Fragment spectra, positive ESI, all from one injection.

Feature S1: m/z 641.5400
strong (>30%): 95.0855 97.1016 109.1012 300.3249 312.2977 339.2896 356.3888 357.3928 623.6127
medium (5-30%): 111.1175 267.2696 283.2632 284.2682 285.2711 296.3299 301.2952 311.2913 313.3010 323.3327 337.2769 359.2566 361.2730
Reads as inorganic or metal-containing ion. A better scan would help confirm this. Observed at 60.6 min.

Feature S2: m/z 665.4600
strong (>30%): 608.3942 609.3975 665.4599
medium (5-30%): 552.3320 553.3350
Ion formula probably C42H64O4P+. The selected precursor is its M+2 isotope peak. Observed at 60.8 min.

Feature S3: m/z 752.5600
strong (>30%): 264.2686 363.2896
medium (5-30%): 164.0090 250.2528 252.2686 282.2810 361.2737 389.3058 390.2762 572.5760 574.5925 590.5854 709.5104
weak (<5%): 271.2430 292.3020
Ion formula probably C43H79NO7P+. Observed at 60.8 min.
Annotated peaks: 590.5854 = C39H76NO2+; 574.5925 = C39H76NO+; 572.5760 = C39H74NO+; 390.2762 = C20H41NO4P+; 389.3058 = C25H41O3+; 363.2896 = C23H39O3+; 361.2737 = C23H37O3+; 292.3020 = C20H38N+; 282.2810 = C18H36NO+; 271.2430 = C20H31+; 264.2686 = C18H34N+; 252.2686 = C17H34N+; 250.2528 = C17H32N+

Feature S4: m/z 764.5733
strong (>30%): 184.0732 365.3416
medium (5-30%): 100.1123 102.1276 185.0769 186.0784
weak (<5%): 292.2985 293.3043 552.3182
Small ions: 102.1276 C6H16N+, 100.1123 C6H14N+. Observed at 60.9 min.

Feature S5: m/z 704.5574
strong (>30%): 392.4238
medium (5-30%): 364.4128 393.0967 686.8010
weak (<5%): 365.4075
Ion C39H79NO7P+, likely [M+H]+ of C39H78NO7P; structure open. Likely class: Glycerophospholipids. Observed at 60.9 min.
Annotated peaks: 392.4238 = C27H54N+

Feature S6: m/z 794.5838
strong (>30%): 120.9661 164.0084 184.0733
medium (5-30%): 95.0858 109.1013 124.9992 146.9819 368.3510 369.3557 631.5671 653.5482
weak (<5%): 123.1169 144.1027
Small ions: 109.1013 C8H13+, 95.0858 C7H11+. Observed at 60.9 min.

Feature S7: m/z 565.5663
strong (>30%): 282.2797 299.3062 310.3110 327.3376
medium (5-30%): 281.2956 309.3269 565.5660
Likely N-[2-(hexadecanoylamino)ethyl]octadecanamide, CCCCCCCCCCCCCCCCCC(=O)NCCNC(=O)CCCCCCCCCCCCCCC or a close isomer (C36H72N2O2, [M+H]+). Observed at 61.0 min.
Annotated peaks: 565.5660 = C36H73N2O2+ (precursor); 327.3376 = C20H43N2O+; 310.3110 = C20H40NO+; 309.3269 = C20H41N2+; 299.3062 = C18H39N2O+; 282.2797 = C18H36NO+; 281.2956 = C18H37N2+
Ranked candidates for C36H72N2O2 [M+H]+: N-[2-(hexadecanoylamino)ethyl]octadecanamide, CCCCCCCCCCCCCCCCCC(=O)NCCNC(=O)CCCCCCCCCCCCCCC, p=0.73; something else, p=0.27

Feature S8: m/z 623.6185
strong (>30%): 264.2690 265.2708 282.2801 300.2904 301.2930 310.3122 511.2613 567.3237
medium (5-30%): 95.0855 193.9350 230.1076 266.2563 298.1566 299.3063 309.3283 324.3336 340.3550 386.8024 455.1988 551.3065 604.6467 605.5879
Small ions: 95.0855 C7H11+. Observed at 61.0 min.

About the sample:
Organism: Homo sapiens
MS platform: LTQ Orbitrap Velos
Study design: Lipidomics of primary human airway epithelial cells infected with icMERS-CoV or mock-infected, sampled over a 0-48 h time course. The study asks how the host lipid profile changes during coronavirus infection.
Time: 36 h
Material: primary human airway epithelial cells
Method: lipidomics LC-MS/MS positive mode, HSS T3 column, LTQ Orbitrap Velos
Treatment: icMERS-CoV infection
Dataset: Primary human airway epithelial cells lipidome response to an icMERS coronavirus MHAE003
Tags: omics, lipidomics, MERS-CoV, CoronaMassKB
